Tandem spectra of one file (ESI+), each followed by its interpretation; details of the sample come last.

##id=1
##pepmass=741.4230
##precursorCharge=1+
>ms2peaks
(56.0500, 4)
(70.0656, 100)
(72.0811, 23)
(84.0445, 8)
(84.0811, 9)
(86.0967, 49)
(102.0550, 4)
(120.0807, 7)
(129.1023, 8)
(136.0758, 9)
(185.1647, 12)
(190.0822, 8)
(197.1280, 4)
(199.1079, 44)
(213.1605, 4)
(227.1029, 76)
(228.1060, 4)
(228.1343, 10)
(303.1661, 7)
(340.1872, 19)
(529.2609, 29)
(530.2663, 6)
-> Small ions: 120.0807 C8H10N+, 86.0967 C5H12N+, 84.0811 C5H10N+, 84.0445 C4H6NO+, 72.0811 C4H10N+, 70.0656 C4H8N+. Eluted at 2.4 min.

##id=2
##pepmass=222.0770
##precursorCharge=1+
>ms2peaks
(58.0657, 10) = C3H8N+ (C8H4O4 lost)
(73.0288, 4)
(84.0809, 2)
(91.0543, 4)
(119.0493, 10) = C8H7O+ (C3H5NO3 lost)
(124.0760, 3)
(135.0442, 3)
(162.0552, 100) = C9H8NO2+ (C2H4O2 lost)
(163.0395, 4)
(163.0585, 10)
(178.1229, 11)
(190.0495, 11) = C10H8NO3+ (CH4O lost)
(199.0674, 4)
(199.9965, 2)
(222.0792, 4)
-> Tentative composition C11H12NO4+. (p = 0.81). Eluted at 2.4 min.
Candidates for C11H11NO4 [M+H]+, with the chance of each: Methyl 5-hydroxyoxindole-3-acetate, COC(=O)CC1C(=O)Nc2ccc(O)cc21 0.11; none of these 0.89

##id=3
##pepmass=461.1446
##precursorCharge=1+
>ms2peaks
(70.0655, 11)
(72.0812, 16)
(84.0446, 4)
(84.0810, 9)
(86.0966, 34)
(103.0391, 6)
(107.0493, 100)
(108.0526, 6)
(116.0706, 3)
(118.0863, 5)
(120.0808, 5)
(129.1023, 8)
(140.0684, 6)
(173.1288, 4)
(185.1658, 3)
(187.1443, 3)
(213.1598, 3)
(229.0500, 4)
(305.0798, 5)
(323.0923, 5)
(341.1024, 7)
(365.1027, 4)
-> Small ions: 103.0391 C4H7O3+, 86.0966 C5H12N+, 84.0810 C5H10N+, 72.0812 C4H10N+, 70.0655 C4H8N+. Eluted at 2.4 min.

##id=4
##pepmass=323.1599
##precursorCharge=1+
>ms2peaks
(86.0967, 2)
(124.0759, 22) = C7H10NO+ (C9H13NO4 lost)
(136.0758, 8) = C8H10NO+ (C8H13NO4 lost)
(164.0708, 100) = C9H10NO2+ (C7H13NO3 lost)
(165.0744, 9)
(182.0814, 95) = C9H12NO3+ (C7H11NO2 lost)
(183.0848, 10)
-> Tentative composition C16H23N2O5+. (p = 0.51). Eluted at 2.4 min.

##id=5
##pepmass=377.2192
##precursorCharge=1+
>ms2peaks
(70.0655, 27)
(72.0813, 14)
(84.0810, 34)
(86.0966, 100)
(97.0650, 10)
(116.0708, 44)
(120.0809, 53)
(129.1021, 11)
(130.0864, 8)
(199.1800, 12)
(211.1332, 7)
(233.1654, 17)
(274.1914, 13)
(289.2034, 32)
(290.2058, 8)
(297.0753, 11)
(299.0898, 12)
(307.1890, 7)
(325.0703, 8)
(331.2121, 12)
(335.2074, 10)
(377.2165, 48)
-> Losses from the precursor: C2H2O to 335.2074. Ranked ion formulas (unconfirmed): C19H29N4O4+, score 0.58. Top candidate: [M+H]+ of C19H28N4O4. If C19H29N4O4+: main product ions: 335.2074 C17H27N4O3+, 331.2121 C18H27N4O2+, 289.2034 C16H25N4O+, 274.1914 C16H24N3O+, 233.1654 C14H21N2O+, 211.1332 C12H19O3+, 199.1800 C11H23N2O+, 130.0864 C6H12NO2+, 129.1021 C6H13N2O+, 120.0809 C8H10N+, 116.0708 C5H10NO2+, 97.0650 C6H9O+, 86.0966 C5H12N+, 84.0810 C5H10N+, 72.0813 C4H10N+, 70.0655 C4H8N+. Eluted at 2.4 min.

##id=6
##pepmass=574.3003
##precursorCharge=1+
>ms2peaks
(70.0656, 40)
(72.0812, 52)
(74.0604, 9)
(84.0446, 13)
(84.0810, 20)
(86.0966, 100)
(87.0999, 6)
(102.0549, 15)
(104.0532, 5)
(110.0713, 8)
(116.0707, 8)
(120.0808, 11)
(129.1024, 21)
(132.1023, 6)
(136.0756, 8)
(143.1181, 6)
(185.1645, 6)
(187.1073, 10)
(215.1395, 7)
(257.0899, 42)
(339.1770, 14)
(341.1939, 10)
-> Small ions: 132.1023 C6H14NO2+, 120.0808 C8H10N+, 116.0707 C5H10NO2+, 110.0713 C5H8N3+, 102.0549 C4H8NO2+, 86.0966 C5H12N+, 84.0810 C5H10N+, 84.0446 C4H6NO+, 74.0604 C3H8NO+, 72.0812 C4H10N+, 70.0656 C4H8N+. Eluted at 2.4 min.

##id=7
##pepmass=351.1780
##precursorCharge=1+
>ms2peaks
(70.0655, 32) = C4H8N+
(72.0811, 27) = C4H10N+
(84.0446, 10) = C4H6NO+
(84.0809, 14) = C5H10N+
(86.0966, 100) = C5H12N+
(87.1000, 6)
(95.0856, 3)
(110.0714, 7)
(116.0704, 11) = C5H10NO2+
(120.0809, 31) = C8H10N+
(129.1025, 7) = C6H13N2O+
(157.1339, 81) = C8H17N2O+ (C6H10O7 lost)
(158.1372, 7)
(166.0864, 17) = C9H12NO2+ (C5H15NO6 lost)
(177.0549, 12) = C10H9O3+ (C4H18N2O5 lost)
(185.1288, 19) = C9H17N2O2+ (C5H10O6 lost)
(191.1180, 7) = C11H15N2O+ (C3H12O7 lost)
(248.1393, 73)
(249.1419, 11)
(281.2224, 13)
(316.2281, 8)
(334.2387, 3)
-> Tentative composition C14H27N2O8+. This spectrum alone may not be enough to confirm it. (p = 0.68). Eluted at 2.4 min.

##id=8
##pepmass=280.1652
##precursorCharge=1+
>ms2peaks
(84.0809, 2)
(121.1014, 2)
(124.0872, 4)
(149.0235, 3)
(156.0115, 3)
(189.1016, 2)
(191.0816, 9) = C10H11N2O2+ (C4H11NO lost)
(204.0441, 7)
(217.0976, 16) = C12H13N2O2+ (C2H9NO lost)
(218.1007, 2)
(227.1275, 2)
(234.1241, 3)
(235.1080, 100) = C12H15N2O3+ (C2H7N lost)
(236.1112, 15)
(245.1380, 8)
-> Tentative composition C14H22N3O3+. (p = 0.66). Eluted at 2.4 min.

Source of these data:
Source: Mus musculus
Mass spectrometer: Q Exactive
Material: feces
Strain: C57BL/6N
Method: C18 UHPLC, Q Exactive, positive mode
Study: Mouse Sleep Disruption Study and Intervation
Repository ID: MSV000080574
